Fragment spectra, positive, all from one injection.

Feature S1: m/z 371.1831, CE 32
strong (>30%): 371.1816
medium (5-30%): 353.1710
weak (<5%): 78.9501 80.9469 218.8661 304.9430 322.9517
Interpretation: Ion formula probably C20H28NaO5+. Another ion of the same compound would help confirm this. The spectrum may be mixed. RT = 735 s

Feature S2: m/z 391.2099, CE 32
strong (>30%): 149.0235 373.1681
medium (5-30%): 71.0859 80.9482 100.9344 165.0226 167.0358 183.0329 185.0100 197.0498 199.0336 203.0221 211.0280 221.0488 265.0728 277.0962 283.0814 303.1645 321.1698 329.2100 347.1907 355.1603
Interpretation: [M+Na]+ of C20H32O6; best candidate, uncertain: Rhomotoxin, CC1(O)CC23CC(O)C4(O)C(C5OC5C4(C)C)C(C)(O)C2CCC1C3O. The spectrum may be mixed. RT = 735 s

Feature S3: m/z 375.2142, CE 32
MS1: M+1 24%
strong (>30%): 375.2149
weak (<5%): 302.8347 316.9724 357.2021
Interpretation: Ion C20H32NaO5+, likely [M+Na]+ of C20H32O5; structure open. RT = 735 s

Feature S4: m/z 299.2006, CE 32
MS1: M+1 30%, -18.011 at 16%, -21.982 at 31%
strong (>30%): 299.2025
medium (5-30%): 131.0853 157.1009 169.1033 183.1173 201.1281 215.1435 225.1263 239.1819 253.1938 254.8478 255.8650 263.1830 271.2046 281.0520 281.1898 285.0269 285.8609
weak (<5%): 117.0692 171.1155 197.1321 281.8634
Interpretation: Ion formula C20H27O2+; adduct and structure open. May be an in-source fragment. RT = 735 s

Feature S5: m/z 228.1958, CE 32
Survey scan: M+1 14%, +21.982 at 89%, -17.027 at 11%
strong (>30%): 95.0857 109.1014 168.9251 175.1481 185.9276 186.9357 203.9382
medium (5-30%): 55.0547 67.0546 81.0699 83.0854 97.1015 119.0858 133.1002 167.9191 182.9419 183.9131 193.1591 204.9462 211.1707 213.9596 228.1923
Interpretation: Ion formula C13H26NO2+; adduct and structure open. A better scan would help confirm this. Much of the strong signal is not assigned to this ion. RT = 736 s

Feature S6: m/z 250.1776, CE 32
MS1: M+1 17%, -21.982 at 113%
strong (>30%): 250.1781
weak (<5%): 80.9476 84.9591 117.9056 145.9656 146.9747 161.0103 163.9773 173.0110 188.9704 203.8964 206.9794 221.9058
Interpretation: Ion formula C13H25NNaO2+; adduct and structure open. Another ion of the same compound would help confirm this. RT = 736 s

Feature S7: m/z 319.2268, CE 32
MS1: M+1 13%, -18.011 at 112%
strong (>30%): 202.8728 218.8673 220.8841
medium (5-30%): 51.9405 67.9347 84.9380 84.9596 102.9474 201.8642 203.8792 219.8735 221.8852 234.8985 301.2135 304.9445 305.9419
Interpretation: Ion formula C20H31O3+; adduct and structure open. A better scan would help confirm this. Much of the strong signal is not assigned to this ion. RT = 736 s

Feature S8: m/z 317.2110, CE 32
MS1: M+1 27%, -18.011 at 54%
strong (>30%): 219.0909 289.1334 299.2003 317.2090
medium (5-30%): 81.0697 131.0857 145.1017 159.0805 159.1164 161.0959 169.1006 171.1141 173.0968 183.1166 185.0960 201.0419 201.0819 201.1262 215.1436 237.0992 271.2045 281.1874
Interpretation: Neutral losses: H2O to 299.2003, CH2O2 to 271.2045. Fragments with one fitting formula: 159.1164 C12H15+, 145.1017 C11H13+, 131.0857 C10H11+, 81.0697 C6H9+. RT = 737 s

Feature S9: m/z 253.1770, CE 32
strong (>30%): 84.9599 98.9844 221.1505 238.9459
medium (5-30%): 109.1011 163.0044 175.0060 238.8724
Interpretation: Neutral losses: CH4O to 221.1505. The spectrum may be mixed. RT = 737 s

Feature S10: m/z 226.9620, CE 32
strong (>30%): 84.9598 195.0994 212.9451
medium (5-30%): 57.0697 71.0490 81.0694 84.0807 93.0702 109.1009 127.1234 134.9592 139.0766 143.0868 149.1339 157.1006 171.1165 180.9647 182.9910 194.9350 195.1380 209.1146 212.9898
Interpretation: Not annotated. The spectrum may be mixed. RT = 737 s

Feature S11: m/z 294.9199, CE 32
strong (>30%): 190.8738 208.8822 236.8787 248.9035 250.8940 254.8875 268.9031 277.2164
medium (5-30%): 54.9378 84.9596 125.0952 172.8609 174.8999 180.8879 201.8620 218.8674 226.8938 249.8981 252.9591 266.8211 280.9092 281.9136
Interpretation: Reads as inorganic or metal-containing ion. RT = 738 s

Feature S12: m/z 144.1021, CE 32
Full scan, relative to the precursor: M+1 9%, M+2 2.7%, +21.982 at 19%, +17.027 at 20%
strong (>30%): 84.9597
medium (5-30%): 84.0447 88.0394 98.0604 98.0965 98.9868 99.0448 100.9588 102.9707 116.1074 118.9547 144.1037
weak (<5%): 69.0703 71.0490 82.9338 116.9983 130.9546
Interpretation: Ion formula C7H14NO2+; adduct and structure open. Much of the strong signal is not assigned to this ion. RT = 738 s

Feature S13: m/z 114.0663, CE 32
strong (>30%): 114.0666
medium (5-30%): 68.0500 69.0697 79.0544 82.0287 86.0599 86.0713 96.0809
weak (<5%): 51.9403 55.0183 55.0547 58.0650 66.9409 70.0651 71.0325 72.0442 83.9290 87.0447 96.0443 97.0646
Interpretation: Ion formula C4H8N3O+; adduct and structure open. The spectrum may be mixed. RT = 738 s

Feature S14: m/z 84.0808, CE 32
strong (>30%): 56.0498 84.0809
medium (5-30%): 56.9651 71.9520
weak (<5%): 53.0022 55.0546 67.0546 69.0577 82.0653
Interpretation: Ion formula C5H10N+; adduct and structure open. The spectrum may be mixed. RT = 738 s

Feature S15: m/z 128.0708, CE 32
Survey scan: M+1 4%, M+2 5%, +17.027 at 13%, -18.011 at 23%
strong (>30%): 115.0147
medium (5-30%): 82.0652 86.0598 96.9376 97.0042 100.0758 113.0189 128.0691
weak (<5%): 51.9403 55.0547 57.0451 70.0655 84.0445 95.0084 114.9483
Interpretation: Ion formula C6H10NO2+; adduct and structure open. Much of the strong signal is not assigned to this ion. RT = 738 s

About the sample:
Organism or sample type: Homo sapiens
MS platform: Thermo Q Exactive HF-X Orbitrap
Material: seminal plasma
Birth outcome: Not-live birth
Clinical group: normal semen quality
This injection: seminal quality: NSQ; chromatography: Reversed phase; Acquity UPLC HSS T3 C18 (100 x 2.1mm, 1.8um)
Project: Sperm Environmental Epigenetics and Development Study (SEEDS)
